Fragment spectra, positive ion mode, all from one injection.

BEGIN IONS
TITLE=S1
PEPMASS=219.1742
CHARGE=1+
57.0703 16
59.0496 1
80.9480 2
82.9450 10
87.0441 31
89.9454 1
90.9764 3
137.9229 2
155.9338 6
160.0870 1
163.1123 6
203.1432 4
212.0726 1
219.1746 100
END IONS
Best ion formula, uncertain: C15H23O+. Elutes at 5.3 min.

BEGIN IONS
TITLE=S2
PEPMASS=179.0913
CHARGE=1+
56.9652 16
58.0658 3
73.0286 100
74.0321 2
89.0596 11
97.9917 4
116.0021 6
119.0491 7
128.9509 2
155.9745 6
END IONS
Best ion formula, uncertain: C7H15O5+. (p = 0.63). Elutes at 4.6 min.
Possible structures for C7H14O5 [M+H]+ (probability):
  2-[2-(2-hydroxyethoxy)ethoxy]ethyl formate, O=COCCOCCOCCO 0.23
  something else 0.77
Annotated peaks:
  m/z 89.0596 C4H9O2+ loss of C3H6O3
  m/z 73.0286 C3H5O2+ loss of C4H10O3

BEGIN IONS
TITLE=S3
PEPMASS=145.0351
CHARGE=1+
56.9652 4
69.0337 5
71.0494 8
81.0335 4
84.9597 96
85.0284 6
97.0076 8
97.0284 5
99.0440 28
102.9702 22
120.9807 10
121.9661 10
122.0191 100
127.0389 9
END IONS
By mass alone: 99.0440 C5H7O2+, 85.0284 C4H5O2+. Elutes at 4.0 min.

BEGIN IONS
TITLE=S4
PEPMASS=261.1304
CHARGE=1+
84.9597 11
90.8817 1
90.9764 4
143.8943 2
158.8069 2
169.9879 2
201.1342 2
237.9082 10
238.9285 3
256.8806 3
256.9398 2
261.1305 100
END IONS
Ion formula C10H22NaO6+; adduct and structure open. Another ion of the same compound would help confirm this. Elutes at 4.1 min.

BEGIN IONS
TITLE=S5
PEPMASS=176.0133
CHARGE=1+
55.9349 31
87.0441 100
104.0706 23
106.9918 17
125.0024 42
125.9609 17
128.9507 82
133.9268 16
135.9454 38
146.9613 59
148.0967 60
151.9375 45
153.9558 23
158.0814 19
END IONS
Likely inorganic or metal-containing ion. (p = 0.80). Elutes at 3.8 min.

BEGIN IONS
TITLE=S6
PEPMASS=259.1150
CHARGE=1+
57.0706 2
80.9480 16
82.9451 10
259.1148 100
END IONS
Ion formula C10H20NaO6+; adduct and structure open. Another ion of the same compound would help confirm this. Elutes at 4.9 min.

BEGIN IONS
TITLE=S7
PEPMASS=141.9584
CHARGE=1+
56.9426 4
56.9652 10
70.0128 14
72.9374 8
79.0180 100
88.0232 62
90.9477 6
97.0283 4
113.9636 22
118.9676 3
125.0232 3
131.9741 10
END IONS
Likely inorganic or metal-containing ion. This scan alone may not settle the call. (p = 0.78). Elutes at 4.6 min.

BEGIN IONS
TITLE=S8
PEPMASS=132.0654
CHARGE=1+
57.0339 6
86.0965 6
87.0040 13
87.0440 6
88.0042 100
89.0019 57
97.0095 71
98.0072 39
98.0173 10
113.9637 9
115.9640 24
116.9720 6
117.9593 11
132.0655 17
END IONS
Best ion formula, uncertain: C5H10NO3+. This spectrum alone may not be enough to confirm it. Some main peaks are unassigned, so the spectrum may be mixed. Elutes at 4.7 min.

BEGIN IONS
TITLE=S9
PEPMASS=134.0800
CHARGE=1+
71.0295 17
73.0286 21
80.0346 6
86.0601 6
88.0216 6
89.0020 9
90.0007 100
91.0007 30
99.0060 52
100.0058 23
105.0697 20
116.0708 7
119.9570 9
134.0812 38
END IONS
By mass alone: 116.0708 C5H10NO2+, 86.0601 C4H8NO+, 73.0286 C3H5O2+. Elutes at 4.9 min.

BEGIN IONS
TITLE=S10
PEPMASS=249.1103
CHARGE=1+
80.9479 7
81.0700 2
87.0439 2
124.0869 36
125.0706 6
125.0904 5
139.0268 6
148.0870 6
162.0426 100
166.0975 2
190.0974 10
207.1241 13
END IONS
By mass alone: 148.0870 C8H10N3+, 125.0706 C6H9N2O+, 124.0869 C6H10N3+. Elutes at 5.7 min.

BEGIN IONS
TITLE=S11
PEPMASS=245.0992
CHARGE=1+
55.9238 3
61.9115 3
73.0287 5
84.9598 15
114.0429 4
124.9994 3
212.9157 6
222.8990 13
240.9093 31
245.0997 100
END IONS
Ion formula C9H18NaO6+; adduct and structure open. Another ion of the same compound would help confirm this. Elutes at 3.9 min.

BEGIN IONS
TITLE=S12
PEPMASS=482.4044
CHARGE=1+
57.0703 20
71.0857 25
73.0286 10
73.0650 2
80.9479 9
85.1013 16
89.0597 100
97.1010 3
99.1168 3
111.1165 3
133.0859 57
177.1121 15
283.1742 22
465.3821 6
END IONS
Ion C25H56NO7+, likely [M+NH4]+ of C25H52O7; structure open. Likely class: Organooxygen compounds. (p = 0.88). Elutes at 5.6 min.
Possible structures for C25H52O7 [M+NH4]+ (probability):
  CCCCCCCCCCCCCOCCOCCOCCOCCOCCOCCO 0.28
  CCCCCCCCCCCC(C)OCCOCCOCCOCCOCCOCCO (in silico) 0.06
  something else 0.66
Annotated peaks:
  m/z 283.1742 C12H27O7+ loss of C13H29N
  m/z 85.1013 C6H13+
  m/z 73.0286 C3H5O2+
  m/z 71.0857 C5H11+
  m/z 57.0703 C4H9+

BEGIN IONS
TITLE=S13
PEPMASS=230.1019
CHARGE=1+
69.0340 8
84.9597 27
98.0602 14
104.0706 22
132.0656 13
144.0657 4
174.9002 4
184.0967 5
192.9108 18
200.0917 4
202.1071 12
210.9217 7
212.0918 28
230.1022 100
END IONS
Ion formula C10H16NO5+; adduct and structure open. This scan alone may not settle the call. (p = 0.97). Elutes at 3.8 min.
Annotated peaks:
  m/z 230.1022 C10H16NO5+ (precursor)
  m/z 212.0918 C10H14NO4+ loss of H2O
  m/z 202.1071 C9H16NO4+ loss of CO
  m/z 200.0917 C9H14NO4+ loss of CH2O
  m/z 184.0967 C9H14NO3+ loss of CH2O2
  m/z 144.0657 C6H10NO3+ loss of C4H6O2
  m/z 132.0656 C5H10NO3+ loss of C5H6O2
  m/z 104.0706 C4H10NO2+ loss of C6H6O3
  m/z 98.0602 C5H8NO+ loss of C5H8O4
  m/z 69.0340 C4H5O+ loss of C6H11NO4

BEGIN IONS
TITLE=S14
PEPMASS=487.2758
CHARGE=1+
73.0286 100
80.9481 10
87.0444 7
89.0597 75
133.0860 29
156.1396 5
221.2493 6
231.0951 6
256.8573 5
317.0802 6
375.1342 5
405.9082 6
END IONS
By mass alone: 89.0597 C4H9O2+, 87.0444 C4H7O2+, 73.0286 C3H5O2+. Elutes at 4.1 min.

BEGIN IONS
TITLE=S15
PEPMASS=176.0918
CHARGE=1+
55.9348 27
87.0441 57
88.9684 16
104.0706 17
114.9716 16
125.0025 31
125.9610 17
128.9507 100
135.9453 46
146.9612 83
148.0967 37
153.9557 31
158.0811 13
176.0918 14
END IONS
Best ion formula, uncertain: C7H14NO4+. Some main peaks are unassigned, so the spectrum may be mixed. Elutes at 3.9 min.

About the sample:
Acquired on: Q Exactive
Run type: blank
Method: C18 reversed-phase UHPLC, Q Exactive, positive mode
Data set: EMP 500 Metabolomics
